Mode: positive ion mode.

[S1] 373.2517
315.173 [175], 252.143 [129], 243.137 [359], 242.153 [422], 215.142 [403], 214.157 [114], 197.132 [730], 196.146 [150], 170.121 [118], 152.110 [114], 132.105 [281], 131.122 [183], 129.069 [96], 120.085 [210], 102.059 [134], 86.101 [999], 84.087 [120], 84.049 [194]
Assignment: No confident formula. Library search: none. Elutes at 3.4 min.

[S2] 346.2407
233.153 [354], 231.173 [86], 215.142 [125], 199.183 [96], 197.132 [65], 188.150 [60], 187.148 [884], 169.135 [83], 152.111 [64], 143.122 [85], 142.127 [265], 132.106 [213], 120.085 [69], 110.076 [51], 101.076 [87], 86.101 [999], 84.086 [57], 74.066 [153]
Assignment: Ion formula probably C21H32NO3+. This scan alone may not settle the call. Much of the strong signal is not assigned to this ion. Elutes at 3.4 min.

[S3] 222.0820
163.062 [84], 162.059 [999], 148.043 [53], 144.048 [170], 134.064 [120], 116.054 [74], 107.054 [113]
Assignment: Ion formula probably C8H16NO4S+. This scan alone may not settle the call. Elutes at 3.4 min.
Peaks: 107.054 C4H11OS+ (C4H5NO3 lost); 116.054 C5H10NS+ (C3H6O4 lost); 134.064 C5H12NOS+ (C3H4O3 lost); 144.048 C6H10NOS+ (C2H6O3 lost); 148.043 C5H10NO2S+ (C3H6O2 lost); 162.059 C6H12NO2S+ (C2H4O2 lost)

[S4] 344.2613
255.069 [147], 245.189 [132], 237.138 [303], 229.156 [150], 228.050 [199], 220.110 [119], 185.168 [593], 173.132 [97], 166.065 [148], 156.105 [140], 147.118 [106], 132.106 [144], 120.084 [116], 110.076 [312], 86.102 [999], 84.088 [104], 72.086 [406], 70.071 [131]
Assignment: No confident formula. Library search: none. Elutes at 3.6 min.

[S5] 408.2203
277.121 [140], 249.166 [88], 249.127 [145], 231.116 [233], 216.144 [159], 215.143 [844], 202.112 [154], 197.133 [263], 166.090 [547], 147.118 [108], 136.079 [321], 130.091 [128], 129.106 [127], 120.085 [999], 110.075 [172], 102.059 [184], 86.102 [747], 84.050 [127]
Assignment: No confident formula. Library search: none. Elutes at 3.6 min.

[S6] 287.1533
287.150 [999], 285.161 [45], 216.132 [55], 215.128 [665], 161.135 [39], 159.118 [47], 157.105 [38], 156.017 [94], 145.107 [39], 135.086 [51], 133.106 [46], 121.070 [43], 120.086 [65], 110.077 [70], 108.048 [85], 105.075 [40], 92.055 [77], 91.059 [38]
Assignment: No confident formula. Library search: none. Elutes at 3.6 min.

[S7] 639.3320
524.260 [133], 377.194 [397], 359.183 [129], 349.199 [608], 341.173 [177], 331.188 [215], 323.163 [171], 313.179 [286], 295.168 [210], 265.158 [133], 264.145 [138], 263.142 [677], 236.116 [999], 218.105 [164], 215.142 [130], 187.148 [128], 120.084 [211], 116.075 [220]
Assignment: Ion formula probably C30H47N4O11+. This scan alone may not settle the call. Elutes at 3.7 min.
Candidates for C30H46N4O11 [M+H]+, with the chance of each: CC(C)CC(NC(=O)C(NCC(=O)C(O)C(O)C(O)CO)C(C)O)C(=O)NC(Cc1ccccc1)C(=O)N1CCCC1C(=O)O (in silico), p=0.11; something else, p=0.89
Peaks: 187.148 C14H19+; 215.142 C10H19N2O3+; 218.105 C9H16NO5+; 236.116 C9H18NO6+; 263.142 C14H19N2O3+; 295.168 C15H23N2O4+; 331.188 C15H27N2O6+; 341.173 C16H25N2O6+; 359.183 C16H27N2O7+; 377.194 C16H29N2O8+; 524.260 C25H38N3O9+ (C5H9NO2 lost)

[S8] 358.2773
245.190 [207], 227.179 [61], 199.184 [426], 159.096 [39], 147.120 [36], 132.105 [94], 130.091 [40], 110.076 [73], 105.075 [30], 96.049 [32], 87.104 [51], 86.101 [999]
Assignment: Ion formula probably C20H40NO2S+. This spectrum alone may not be enough to confirm it. Much of the strong signal is not assigned to this ion. Elutes at 3.8 min.

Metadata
Source: Mus musculus
MS platform: impact
Study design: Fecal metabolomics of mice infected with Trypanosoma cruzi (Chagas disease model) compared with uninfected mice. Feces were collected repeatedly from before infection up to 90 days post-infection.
Sample: treatment: uninfected control; infection phase: post; latitude and longitude as deposited: 32.84 N, 117.26 W; health: healthy; extract: 50% methanol; method: LC-MS C18 positive ESI, maXis Impact; material: feces; time: day 64 post-infection
Repository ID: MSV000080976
